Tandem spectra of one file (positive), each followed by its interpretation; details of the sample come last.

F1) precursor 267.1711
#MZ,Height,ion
98.9837,100,H4O4P+
155.0466,9,C4H12O4P+
209.1901,2,
224.9786,16,
227.9247,3,
Likely Tributyl phosphate, CCCCOP(=O)(OCCCC)OCCCC (C12H27O4P, [M+H]+). Likely class: Organic phosphoric acids and derivatives. RT 13.1 min.
Structure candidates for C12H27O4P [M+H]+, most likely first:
Tributyl phosphate, CCCCOP(=O)(OCCCC)OCCCC 89%
other 11%

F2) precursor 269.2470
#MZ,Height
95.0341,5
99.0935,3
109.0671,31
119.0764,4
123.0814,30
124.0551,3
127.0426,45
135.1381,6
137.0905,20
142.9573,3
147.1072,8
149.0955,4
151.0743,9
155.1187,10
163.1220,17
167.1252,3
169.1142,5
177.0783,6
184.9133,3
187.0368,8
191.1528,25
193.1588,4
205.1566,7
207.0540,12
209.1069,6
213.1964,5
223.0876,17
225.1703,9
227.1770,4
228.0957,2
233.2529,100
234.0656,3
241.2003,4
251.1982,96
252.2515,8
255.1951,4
Best ion formula, uncertain: C17H33O2+. Some main peaks are unassigned, so the spectrum may be mixed. RT 12.5 min.

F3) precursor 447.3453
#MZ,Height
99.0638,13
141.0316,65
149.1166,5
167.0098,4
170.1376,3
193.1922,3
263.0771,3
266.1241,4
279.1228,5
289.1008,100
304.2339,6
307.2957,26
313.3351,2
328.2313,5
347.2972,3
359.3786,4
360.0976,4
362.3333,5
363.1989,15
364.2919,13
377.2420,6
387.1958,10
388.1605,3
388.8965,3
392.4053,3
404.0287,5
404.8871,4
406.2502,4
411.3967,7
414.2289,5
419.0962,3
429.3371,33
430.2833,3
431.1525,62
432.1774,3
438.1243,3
Best ion formula, uncertain: C28H47O4+. This scan alone may not settle the call. Some main peaks are unassigned, so the spectrum may be mixed. RT 12.4 min.

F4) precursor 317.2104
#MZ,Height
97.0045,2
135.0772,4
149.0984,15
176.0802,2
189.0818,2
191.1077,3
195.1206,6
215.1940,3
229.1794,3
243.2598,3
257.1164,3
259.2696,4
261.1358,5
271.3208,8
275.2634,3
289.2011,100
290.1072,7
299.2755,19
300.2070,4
Ion formula C20H29O3+; adduct and structure open. This scan alone may not settle the call. Some main peaks are unassigned, so the spectrum may be mixed. RT 12.5 min.

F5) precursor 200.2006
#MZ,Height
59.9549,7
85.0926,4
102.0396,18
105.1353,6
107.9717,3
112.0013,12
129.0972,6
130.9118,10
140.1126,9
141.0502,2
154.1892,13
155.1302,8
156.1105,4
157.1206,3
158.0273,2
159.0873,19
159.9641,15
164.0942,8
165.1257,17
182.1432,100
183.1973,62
Best ion formula, uncertain: C12H26NO+. Some main peaks are unassigned, so the spectrum may be mixed. RT 12.7 min.

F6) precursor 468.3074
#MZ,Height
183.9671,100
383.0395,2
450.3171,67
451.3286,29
Best ion formula, uncertain: C22H47NO7P+. Some main peaks are unassigned, so the spectrum may be mixed. RT 13.1 min.

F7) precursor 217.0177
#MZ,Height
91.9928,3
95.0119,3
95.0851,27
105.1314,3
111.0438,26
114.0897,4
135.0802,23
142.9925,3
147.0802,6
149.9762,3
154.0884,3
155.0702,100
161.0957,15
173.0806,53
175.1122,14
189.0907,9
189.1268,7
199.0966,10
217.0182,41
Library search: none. No confident formula. Fragments with one fitting formula: 111.0438 C6H7O2+. RT 12.5 min.

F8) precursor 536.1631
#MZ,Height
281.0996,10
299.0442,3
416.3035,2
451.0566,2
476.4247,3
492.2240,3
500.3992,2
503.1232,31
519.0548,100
Reads as siloxane background ion. This scan alone may not settle the call. RT 12.7 min.

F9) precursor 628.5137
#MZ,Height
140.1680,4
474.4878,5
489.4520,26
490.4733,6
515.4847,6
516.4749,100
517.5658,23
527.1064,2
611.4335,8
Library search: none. Tentative formulas, best first: C36H70NO7+, score 0.45. RT 12.3 min.

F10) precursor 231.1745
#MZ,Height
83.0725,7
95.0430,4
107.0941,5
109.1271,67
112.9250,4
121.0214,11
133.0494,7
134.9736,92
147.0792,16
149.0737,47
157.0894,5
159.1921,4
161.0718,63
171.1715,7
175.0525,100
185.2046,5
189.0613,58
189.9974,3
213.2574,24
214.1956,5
Ion formula C16H23O+; adduct and structure open. This scan alone may not settle the call. Some main peaks are unassigned, so the spectrum may be mixed. RT 13.0 min.

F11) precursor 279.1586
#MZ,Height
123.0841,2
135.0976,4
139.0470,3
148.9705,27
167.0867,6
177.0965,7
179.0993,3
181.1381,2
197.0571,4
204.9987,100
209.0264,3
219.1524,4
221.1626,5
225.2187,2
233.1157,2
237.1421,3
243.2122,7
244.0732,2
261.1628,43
Ion formula C16H23O4+; adduct and structure open. This scan alone may not settle the call. Some main peaks are unassigned, so the spectrum may be mixed. RT 12.6 min.

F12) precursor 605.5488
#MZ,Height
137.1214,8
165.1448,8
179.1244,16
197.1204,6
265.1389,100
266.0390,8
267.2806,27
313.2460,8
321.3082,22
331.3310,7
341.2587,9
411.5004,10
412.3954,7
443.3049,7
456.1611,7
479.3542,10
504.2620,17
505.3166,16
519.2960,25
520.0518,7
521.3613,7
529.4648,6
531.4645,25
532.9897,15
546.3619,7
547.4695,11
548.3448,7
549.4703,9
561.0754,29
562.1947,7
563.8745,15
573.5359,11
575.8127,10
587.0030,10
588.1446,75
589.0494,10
Ion formula C39H73O4+; adduct and structure open. This scan alone may not settle the call. RT 12.8 min.

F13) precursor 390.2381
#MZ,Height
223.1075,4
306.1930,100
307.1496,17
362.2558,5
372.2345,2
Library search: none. Tentative formulas, best first: C21H32N3O4+, score 0.13. RT 12.4 min.

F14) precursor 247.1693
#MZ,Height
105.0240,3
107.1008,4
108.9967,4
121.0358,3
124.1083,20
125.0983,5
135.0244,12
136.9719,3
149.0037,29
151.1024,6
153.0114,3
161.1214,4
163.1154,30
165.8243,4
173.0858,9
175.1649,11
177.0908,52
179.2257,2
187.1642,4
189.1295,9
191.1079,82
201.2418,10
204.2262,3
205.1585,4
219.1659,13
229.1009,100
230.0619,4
Ion formula C16H23O2+; adduct and structure open. This scan alone may not settle the call. RT 12.9 min.

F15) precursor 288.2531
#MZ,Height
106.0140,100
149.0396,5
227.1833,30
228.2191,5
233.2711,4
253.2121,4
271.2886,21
Best ion formula, uncertain: C16H34NO3+. Some main peaks are unassigned, so the spectrum may be mixed. RT 12.3 min.

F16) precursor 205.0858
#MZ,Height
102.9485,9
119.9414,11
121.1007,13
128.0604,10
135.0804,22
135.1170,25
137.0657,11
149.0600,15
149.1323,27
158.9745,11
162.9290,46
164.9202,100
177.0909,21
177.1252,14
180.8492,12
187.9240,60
Best ion formula, uncertain: C12H13O3+. This spectrum alone may not be enough to confirm it. RT 12.6 min.

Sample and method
Sample origin: Homo sapiens
Instrument: LTQ Orbitrap Velos
Study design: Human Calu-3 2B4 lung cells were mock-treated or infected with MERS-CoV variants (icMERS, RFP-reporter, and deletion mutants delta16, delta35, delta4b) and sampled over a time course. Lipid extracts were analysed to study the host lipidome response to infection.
Treatment: mock infection
Method: lipidomics, positive mode
Time: 0 hours
Material: Calu-3 2B4 cells
Title: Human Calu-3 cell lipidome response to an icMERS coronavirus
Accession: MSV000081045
